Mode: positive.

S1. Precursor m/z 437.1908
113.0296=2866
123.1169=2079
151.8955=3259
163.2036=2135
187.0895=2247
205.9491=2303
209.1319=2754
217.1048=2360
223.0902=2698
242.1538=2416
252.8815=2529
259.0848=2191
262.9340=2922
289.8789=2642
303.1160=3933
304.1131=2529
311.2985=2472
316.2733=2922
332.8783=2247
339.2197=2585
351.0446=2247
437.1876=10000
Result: Ion formula probably C24H30NaO6+. Another ion of the same compound would help confirm this. Much of the strong signal is not assigned to this ion. Retention 5.2 min.

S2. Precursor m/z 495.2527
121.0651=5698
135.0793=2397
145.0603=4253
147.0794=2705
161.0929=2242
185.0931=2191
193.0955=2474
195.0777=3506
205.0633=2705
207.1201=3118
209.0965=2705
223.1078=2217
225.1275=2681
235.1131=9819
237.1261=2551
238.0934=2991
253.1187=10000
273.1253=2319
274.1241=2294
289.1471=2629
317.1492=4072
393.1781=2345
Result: Tentatively Flumethasone pivalate, CC1CC2C3CC(F)C4=CC(=O)C=CC4(C)C3(F)C(O)CC2(C)C1(O)C(=O)COC(=O)C(C)(C)C (C27H36F2O6, [M+H]+). Class: Steroids and steroid derivatives. Retention 5.6 min.
Chance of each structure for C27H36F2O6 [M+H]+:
Flumethasone pivalate, CC1CC2C3CC(F)C4=CC(=O)C=CC4(C)C3(F)C(O)CC2(C)C1(O)C(=O)COC(=O)C(C)(C)C 57%
CC(C)OCC(=O)C12OC(C)(C)OC1CC1C3CC(F)C4=CC(=O)C=CC4(C)C3(F)C(O)CC12C 7%
CCCCC(=O)OC1(C(=O)CO)C(C)CC2C3CC(F)C4=CC(=O)C=CC4(C)C3(F)C(O)CC21C 7%
not listed 29%
Peak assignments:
195.0777 C14H11O+
253.1187 C17H17O2+
273.1253 C17H18FO2+

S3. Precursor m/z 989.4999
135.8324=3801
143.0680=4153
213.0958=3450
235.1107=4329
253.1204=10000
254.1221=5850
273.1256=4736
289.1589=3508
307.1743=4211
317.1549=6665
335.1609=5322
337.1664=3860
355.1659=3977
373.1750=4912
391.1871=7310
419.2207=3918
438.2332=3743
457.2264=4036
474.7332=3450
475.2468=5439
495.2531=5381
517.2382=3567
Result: [2M+H]+ of C27H36F2O6; a weak lead is Flumethasone pivalate, CC1CC2C3CC(F)C4=CC(=O)C=CC4(C)C3(F)C(O)CC2(C)C1(O)C(=O)COC(=O)C(C)(C)C or something close to it. Another ion of the same compound would help confirm this. Retention 5.6 min.
Peak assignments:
213.0958 C7H17O7+

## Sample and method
Acquired on: maXis
Extract: methanol
Dose: 10 µM
Run type: standard
Dataset: NIH Pharmacologically Active Library
Repository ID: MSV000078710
